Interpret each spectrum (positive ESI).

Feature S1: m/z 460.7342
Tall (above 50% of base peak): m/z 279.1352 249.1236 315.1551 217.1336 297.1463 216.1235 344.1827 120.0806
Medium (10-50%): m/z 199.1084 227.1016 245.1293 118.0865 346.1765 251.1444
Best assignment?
By mass alone: 120.0806 C8H10N+, 118.0865 C5H12NO2+. Commonly read as 120.0806 (phenylalanine immonium), though other structures fit. RT = 163 s

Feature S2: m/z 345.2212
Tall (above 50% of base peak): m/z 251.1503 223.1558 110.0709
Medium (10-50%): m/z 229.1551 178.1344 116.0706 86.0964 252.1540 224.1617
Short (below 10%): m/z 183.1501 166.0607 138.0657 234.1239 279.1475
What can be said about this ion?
Reads as magnesium adduct ion (MgC13H34N2O5Na+). Estimated probability 0.51. RT = 163 s

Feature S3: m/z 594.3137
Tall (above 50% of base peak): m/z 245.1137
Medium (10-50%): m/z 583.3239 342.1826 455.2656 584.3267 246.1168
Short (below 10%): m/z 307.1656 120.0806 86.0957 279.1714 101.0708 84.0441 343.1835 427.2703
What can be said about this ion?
By mass alone: 120.0806 C8H10N+, 101.0708 C4H9N2O+, 86.0957 C5H12N+. RT = 169 s

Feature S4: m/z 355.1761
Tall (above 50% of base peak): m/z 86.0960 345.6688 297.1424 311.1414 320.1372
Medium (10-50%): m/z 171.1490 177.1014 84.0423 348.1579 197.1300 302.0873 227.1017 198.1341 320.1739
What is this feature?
Ion formula probably C19H23N4O3+. This scan alone may not settle the call. Some main peaks are unassigned, so the spectrum may be mixed. RT = 173 s

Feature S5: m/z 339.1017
Tall (above 50% of base peak): m/z 146.0271 [C5H8NO2S+]
Medium (10-50%): m/z 100.0202 120.0798 [C8H10N+] 147.0287
Short (below 10%): m/z 148.0250 110.0748 144.0851 [C7H14NS+] 260.9717 323.1249 255.0818 176.1097 271.0369 [C10H11N2O5S+ loss of C5H8] 98.0475 310.1522
Which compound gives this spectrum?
C15H19N2O5S+; most likely C15H18N2O5S as [M+H]+. No structure assigned. This scan alone may not settle the call. Estimated probability 0.79. RT = 175 s

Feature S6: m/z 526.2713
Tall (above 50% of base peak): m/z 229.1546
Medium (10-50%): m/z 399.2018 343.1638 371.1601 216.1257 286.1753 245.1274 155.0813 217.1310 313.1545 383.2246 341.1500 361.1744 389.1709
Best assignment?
Unknown. RT = 178 s

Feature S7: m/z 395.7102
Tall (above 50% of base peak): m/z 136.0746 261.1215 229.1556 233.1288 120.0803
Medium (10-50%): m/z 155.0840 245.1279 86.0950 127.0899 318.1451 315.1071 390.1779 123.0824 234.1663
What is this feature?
By mass alone: 120.0803 C8H10N+. Commonly read as 120.0803 (phenylalanine immonium), though other structures fit. RT = 178 s

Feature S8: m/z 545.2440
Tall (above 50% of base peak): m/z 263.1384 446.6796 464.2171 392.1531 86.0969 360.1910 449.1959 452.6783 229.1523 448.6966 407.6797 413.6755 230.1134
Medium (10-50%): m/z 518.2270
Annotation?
By mass alone: 86.0969 C5H12N+. Commonly read as 86.0969 (leucine or isoleucine immonium), though other structures fit. RT = 179 s

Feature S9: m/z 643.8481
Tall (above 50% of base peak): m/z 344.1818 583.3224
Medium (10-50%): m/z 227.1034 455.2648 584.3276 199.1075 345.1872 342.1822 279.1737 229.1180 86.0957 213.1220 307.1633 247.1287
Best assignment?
By mass alone: 86.0957 C5H12N+. RT = 179 s

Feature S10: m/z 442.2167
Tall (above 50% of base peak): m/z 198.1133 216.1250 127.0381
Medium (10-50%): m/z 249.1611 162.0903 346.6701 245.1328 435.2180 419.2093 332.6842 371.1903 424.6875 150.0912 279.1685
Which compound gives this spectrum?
No annotation. RT = 181 s

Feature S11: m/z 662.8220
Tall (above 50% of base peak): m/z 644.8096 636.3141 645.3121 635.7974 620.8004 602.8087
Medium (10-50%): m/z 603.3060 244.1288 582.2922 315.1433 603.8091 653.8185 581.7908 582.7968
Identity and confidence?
Mass differences fit H2O to 644.8096. RT = 181 s

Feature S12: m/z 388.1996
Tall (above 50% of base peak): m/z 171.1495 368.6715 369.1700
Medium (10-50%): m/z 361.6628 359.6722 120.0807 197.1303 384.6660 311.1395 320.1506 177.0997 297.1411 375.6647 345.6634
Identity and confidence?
By mass alone: 171.1495 C9H19N2O+, 120.0807 C8H10N+. Commonly read as 120.0807 (phenylalanine immonium), though other structures fit. RT = 185 s

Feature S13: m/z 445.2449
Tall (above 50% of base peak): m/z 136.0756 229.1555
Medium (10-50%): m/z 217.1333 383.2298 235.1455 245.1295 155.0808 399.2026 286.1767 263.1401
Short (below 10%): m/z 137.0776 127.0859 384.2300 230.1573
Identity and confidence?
Mass differences fit C2H6O to 399.2026. Tentative formulas, best first: C23H33N4O5+, score 0.19. RT = 185 s

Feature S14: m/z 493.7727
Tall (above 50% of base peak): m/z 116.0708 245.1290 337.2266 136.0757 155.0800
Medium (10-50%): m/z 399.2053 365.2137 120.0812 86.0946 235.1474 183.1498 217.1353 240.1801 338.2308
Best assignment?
By mass alone: 120.0812 C8H10N+, 116.0708 C5H10NO2+. Commonly read as 120.0812 (phenylalanine immonium), though other structures fit. RT = 187 s

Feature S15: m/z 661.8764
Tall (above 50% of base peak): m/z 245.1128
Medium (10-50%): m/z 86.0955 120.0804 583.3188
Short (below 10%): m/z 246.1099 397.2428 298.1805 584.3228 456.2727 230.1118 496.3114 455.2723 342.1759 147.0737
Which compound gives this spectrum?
By mass alone: 120.0804 C8H10N+, 86.0955 C5H12N+. Commonly read as 86.0955 (leucine or isoleucine immonium), though other structures fit. RT = 191 s

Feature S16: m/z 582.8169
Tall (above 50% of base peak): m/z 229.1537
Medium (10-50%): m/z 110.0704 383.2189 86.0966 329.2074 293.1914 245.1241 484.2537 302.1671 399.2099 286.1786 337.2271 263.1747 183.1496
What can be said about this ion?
By mass alone: 110.0704 C5H8N3+, 86.0966 C5H12N+. Commonly read as 110.0704 (histidine immonium), 86.0966 (leucine or isoleucine immonium), though other structures fit. RT = 191 s

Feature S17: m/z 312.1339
Tall (above 50% of base peak): m/z 156.0775 [C6H10N3O2+]
Medium (10-50%): m/z 156.0114 108.0439 [C6H6NO+] 92.0485 [C6H6N+] 295.1048 218.0239 157.0792 127.0499 [C5H7N2O2+]
Short (below 10%): m/z 157.0173 173.0583 141.0547 [C7H9O3+] 245.1041 89.0688 230.0843
Which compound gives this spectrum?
C17H18N3O3+; most likely C17H17N3O3 as [M+H]+. No structure assigned. This scan alone may not settle the call. Estimated probability 0.76. RT = 200 s

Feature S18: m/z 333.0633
Tall (above 50% of base peak): m/z 333.0629 [C12H14N4NaO4S+ precursor] 130.0648 [C9H8N+]
Medium (10-50%): m/z 131.0657 271.0139 [C11H8N2NaO3S+ loss of CH6N2O] 288.9294
Short (below 10%): m/z 295.1005 195.0634 313.1132 156.0816 [C11H10N+] 177.0551 [C10H9O3+] 99.9797 [C3O4+•] 189.0788 [C11H11NO2+•] 204.0202 [C7H7N3NaOS+] 243.0299 [C9H8N4NaOS+ loss of C3H6O3]
Annotation?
[M+Na]+ of C12H14N4O4S; best candidate, uncertain: Sulfadimethoxine, COc1cc(NS(=O)(=O)c2ccc(N)cc2)nc(OC)n1. Likely class: Benzene and substituted derivatives. This ion alone may not settle the call. Estimated probability 0.52. RT = 201 s

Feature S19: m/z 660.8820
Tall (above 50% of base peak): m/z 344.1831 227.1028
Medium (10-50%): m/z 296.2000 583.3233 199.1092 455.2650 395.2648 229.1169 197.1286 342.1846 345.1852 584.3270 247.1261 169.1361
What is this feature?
No annotation. RT = 204 s

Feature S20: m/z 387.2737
Tall (above 50% of base peak): m/z 205.1317 [C10H18N2NaO+]
Medium (10-50%): m/z 178.1222 [C11H16NO+] 206.1312 [C13H18O2+•]
Short (below 10%): m/z 372.6901 242.1209 258.0240 321.0732 175.0447 196.1308 249.0548 230.1340 99.9748 166.1228 272.8904
What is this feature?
Ion formula C20H36N4NaO2+; adduct and structure open. This scan alone may not settle the call. Estimated probability 0.96. RT = 204 s

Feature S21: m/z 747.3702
Tall (above 50% of base peak): m/z 233.1293 [C13H17N2O2+]
Medium (10-50%): m/z 261.1235 [C14H17N2O3+] 245.1165 [C15H17O3+] 86.0956 [C5H12N+] 116.0679 583.3244 376.1837 [C14H26N5O7+] 638.3490 [C38H46N4O5+•] 577.1481 226.1181 [C10H16N3O3+] 211.1464 235.1376 217.1322 527.6027
Identity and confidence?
C39H51N6O9+; most likely C39H50N6O9 as [M+H]+. No structure assigned. This scan alone may not settle the call. Estimated probability 0.87. RT = 206 s

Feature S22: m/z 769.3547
Tall (above 50% of base peak): m/z 769.3491 [C39H50N6NaO9+ precursor]
Medium (10-50%): m/z 672.2936 [C37H42N3O9+ loss of C2H8N3Na] 509.2427 626.2924 625.3074 341.1796 136.0793
Short (below 10%): m/z 583.3230 673.3197 86.0949 427.1997 202.0541 452.4390 698.0433
Which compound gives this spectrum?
C39H50N6NaO9+; most likely C39H50N6O9 as [M+Na]+. No structure assigned. Likely class: Polypeptides. This ion alone may not settle the call. Estimated probability 0.87. RT = 208 s

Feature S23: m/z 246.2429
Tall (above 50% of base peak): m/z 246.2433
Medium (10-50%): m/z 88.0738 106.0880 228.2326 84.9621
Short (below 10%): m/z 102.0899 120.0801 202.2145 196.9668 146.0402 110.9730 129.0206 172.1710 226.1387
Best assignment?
Ion formula C14H32NO2+; adduct and structure open. RT = 217 s

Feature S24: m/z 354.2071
Tall (above 50% of base peak): m/z 233.1902 [C16H25O+]
Medium (10-50%): m/z 234.1912
Short (below 10%): m/z 220.9256 250.9513 197.9668 306.9025 91.0520 241.9171 186.9478 214.1273 167.1079 214.9108 86.0986 193.0297
Best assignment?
Ion formula probably C22H28NO3+. Estimated probability 0.55. RT = 245 s

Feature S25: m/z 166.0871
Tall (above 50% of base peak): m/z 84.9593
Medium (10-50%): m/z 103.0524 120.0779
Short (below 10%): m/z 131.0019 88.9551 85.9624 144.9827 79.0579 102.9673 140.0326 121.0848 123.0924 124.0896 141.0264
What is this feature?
Ion formula probably C9H12NO2+. This scan alone may not settle the call. Some main peaks are unassigned, so the spectrum may be mixed. RT = 250 s

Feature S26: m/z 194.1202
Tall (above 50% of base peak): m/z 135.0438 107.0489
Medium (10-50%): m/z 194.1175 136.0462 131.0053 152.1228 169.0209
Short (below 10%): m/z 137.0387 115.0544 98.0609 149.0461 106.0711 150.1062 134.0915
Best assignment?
By mass alone: 98.0609 C5H8NO+. RT = 260 s

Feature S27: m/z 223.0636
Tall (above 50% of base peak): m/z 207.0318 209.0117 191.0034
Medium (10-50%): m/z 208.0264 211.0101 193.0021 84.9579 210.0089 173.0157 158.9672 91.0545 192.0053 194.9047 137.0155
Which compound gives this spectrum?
By mass alone: 91.0545 C7H7+. RT = 269 s

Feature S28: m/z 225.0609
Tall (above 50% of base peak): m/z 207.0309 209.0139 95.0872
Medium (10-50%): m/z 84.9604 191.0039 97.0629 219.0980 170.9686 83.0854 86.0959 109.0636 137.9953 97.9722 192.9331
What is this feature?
Unknown. RT = 273 s

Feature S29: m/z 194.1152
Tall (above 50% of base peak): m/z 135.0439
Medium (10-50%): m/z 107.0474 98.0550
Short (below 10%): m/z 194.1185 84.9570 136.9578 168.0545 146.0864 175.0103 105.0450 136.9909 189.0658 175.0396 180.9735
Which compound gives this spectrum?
Not annotated. RT = 274 s

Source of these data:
Source: Cutibacterium acnes
MS platform: maXis
Sample metadata: method: polar C18 reverse phase, positive ESI, maXis Q-ToF; strain: Propionibacterium acnes HL053PA2; medium: reinforced clostridial medium with bile salts; time: 72 h anaerobic incubation; extract: methanol; material: bacterial culture
Study: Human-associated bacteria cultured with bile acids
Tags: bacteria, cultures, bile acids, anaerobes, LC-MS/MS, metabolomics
